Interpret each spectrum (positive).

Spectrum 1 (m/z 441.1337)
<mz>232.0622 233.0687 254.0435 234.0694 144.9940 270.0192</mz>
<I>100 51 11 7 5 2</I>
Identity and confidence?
The ion is C14H30N2NaO8S2+. Another ion of the same compound would help confirm this. Elutes at 16 s.

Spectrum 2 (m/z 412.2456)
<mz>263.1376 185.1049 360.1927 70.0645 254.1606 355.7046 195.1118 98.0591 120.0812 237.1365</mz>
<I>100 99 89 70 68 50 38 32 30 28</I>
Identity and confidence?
Small ions: 120.0812 C8H10N+, 70.0645 C4H8N+. Commonly read as 120.0812 (phenylalanine immonium), 70.0645 (proline immonium), though other structures fit. Elutes at 179 s.

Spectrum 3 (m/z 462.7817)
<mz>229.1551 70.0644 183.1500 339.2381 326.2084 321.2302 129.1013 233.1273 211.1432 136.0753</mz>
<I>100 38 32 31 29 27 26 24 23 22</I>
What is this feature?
Small ions: 136.0753 C8H10NO+, 70.0644 C4H8N+. Commonly read as 136.0753 (tyrosine immonium), 70.0644 (proline immonium), though other structures fit. Elutes at 197 s.

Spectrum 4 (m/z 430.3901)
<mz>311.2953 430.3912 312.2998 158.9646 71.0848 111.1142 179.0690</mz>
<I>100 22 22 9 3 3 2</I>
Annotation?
The ion is C25H52NO4+. Elutes at 431 s.

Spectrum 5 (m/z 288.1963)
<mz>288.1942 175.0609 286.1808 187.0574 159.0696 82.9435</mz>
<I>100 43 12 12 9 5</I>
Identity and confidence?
Tentative composition C18H26NO2+. Elutes at 473 s.

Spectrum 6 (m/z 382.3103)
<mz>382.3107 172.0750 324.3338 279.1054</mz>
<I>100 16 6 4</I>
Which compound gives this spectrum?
Tentative composition C26H40NO+. Elutes at 536 s.
Fragment ions: 172.0750 C11H10NO+; 382.3107 precursor
Ranked candidates for C26H39NO [M+H]+: N-pentadecylnaphthalene-2-carboxamide, CCCCCCCCCCCCCCCNC(=O)c1ccc2ccccc2c1 33%; 2-[(E)-dodec-1-enyl]-1-pentylquinolin-4-one, CCCCCCCCCCC=Cc1cc(=O)c2ccccc2n1CCCCC 10%; 1-propyl-2-[(E)-tetradec-1-enyl]quinolin-4-one, CCCCCCCCCCCCC=Cc1cc(=O)c2ccccc2n1CCC 4%; not listed 53%

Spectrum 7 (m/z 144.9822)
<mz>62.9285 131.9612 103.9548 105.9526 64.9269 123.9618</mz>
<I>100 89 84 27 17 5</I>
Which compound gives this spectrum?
Reads as inorganic or metal-containing ion. Elutes at 611 s.

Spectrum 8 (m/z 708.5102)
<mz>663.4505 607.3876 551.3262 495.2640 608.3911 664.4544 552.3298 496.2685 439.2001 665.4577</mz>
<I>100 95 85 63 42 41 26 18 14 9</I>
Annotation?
Precursor loses C2H7N to 663.4505. Formula candidates: C46H66N3O3+, score 0.15. Elutes at 714 s.

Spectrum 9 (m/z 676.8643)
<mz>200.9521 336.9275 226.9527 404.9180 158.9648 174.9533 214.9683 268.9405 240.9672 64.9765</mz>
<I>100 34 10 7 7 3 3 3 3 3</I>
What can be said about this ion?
Reads as inorganic or metal-containing ion. Elutes at 764 s.

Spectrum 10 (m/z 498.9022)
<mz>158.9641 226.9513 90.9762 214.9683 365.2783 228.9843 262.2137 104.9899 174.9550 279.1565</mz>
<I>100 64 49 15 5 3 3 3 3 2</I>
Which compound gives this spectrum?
Reads as salt cluster ion (C7H3O10F6Na6+). Elutes at 767 s.

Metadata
Species: Pseudomonas aeruginosa
MS platform: impact HD
Sample: medium: dialyzed bovine submaxillary mucin SCFM2 artificial sputum medium; extract: ethyl acetate:methanol 1:1; time: 48 h; strain: PA14; origin: laboratory strain
Project: Pseudomonas aeruginosa Strains in dBSM SCFM2
